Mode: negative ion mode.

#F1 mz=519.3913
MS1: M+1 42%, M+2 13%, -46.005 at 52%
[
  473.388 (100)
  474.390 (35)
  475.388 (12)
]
Ion formula C28H55O8-; adduct and structure open. This scan alone may not settle the call. Retention 9.8 min.

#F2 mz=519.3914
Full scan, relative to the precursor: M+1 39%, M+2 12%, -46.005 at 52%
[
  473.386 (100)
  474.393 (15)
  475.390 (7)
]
Tentative composition C28H55O8-. Retention 9.8 min.
Annotated peaks: 473.386 C27H53O6- (CH2O2 lost)

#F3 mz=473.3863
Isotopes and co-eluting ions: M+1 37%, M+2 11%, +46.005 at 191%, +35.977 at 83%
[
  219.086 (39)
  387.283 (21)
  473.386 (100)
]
Tentative composition C27H53O6-. Another ion of the same compound would help confirm this. Retention 9.8 min.

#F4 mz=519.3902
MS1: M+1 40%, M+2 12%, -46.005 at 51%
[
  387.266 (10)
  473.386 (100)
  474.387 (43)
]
Tentative composition C28H55O8-. Retention 9.8 min.
Annotated peaks: 473.386 C27H53O6- (CH2O2 lost)

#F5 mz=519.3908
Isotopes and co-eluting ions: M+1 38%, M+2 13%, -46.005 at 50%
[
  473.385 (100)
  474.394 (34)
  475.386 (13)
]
Tentative composition C28H55O8-. Retention 9.8 min.
Annotated peaks: 473.385 C27H53O6- (CH2O2 lost)

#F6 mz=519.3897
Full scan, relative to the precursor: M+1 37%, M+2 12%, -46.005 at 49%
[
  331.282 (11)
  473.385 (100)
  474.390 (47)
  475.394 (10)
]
Ion formula C28H55O8-; adduct and structure open. This scan alone may not settle the call. Retention 9.9 min.
Annotated peaks: 473.385 C27H53O6- (CH2O2 lost)

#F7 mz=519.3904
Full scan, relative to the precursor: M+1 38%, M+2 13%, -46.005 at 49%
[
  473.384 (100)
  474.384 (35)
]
Tentative composition C28H55O8-. Retention 9.9 min.
Annotated peaks: 473.384 C27H53O6- (CH2O2 lost)

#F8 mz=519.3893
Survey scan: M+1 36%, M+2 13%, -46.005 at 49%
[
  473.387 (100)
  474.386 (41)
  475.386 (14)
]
Tentative composition C28H55O8-. This scan alone may not settle the call. Retention 9.9 min.
Annotated peaks: 473.387 C27H53O6- (CH2O2 lost)

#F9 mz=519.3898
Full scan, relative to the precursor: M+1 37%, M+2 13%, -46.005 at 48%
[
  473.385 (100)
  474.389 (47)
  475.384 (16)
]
Ion formula C28H55O8-; adduct and structure open. This scan alone may not settle the call. Retention 10.0 min.
Annotated peaks: 473.385 C27H53O6- (CH2O2 lost)

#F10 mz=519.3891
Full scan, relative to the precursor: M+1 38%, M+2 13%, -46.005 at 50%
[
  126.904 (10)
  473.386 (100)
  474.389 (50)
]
Tentative composition C28H55O8-. Retention 10.0 min.
Annotated peaks: 473.386 C27H53O6- (CH2O2 lost)

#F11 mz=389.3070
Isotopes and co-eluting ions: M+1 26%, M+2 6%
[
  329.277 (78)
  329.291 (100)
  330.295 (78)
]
Ion formula C25H41O3-; adduct and structure open. This scan alone may not settle the call. Some main peaks are unassigned, so the spectrum may be mixed. Retention 10.0 min.

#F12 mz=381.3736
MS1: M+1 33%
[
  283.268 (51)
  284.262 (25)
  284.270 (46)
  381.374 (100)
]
Ion formula C25H49O2-; adduct and structure open. This scan alone may not settle the call. Retention 10.0 min.

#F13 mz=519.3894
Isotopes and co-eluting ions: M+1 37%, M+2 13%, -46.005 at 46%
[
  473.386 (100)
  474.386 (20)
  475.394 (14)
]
Ion formula C28H55O8-; adduct and structure open. This scan alone may not settle the call. Retention 10.0 min.
Annotated peaks: 473.386 C27H53O6- (CH2O2 lost)

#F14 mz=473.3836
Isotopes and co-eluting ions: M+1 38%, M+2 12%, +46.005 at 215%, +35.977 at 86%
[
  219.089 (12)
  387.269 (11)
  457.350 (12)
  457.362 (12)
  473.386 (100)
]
Tentative composition C27H53O6-. Another ion of the same compound would help confirm this. Retention 10.0 min.

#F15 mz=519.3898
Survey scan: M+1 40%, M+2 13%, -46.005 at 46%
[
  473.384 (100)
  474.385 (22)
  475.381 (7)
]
Tentative composition C28H55O8-. Retention 10.0 min.
Annotated peaks: 473.384 C27H53O6- (CH2O2 lost)

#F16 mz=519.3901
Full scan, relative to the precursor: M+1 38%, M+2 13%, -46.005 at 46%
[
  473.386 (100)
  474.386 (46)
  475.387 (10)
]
Tentative composition C28H55O8-. Retention 10.1 min.
Annotated peaks: 473.386 C27H53O6- (CH2O2 lost)

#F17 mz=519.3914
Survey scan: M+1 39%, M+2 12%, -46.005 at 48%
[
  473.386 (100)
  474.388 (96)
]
Tentative composition C28H55O8-. Retention 10.1 min.
Annotated peaks: 473.386 C27H53O6- (CH2O2 lost)

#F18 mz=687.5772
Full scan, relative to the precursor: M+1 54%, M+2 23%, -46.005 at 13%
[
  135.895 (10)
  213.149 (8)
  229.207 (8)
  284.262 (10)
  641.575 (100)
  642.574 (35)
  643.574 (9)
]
Likely inorganic or metal-containing ion. Retention 10.1 min.

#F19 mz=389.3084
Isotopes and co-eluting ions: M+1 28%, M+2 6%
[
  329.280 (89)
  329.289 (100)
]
Ion formula C25H41O3-; adduct and structure open. This scan alone may not settle the call. Some main peaks are unassigned, so the spectrum may be mixed. Retention 10.1 min.

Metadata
MS platform: Bruker timsTOF
Run type: blank
Title: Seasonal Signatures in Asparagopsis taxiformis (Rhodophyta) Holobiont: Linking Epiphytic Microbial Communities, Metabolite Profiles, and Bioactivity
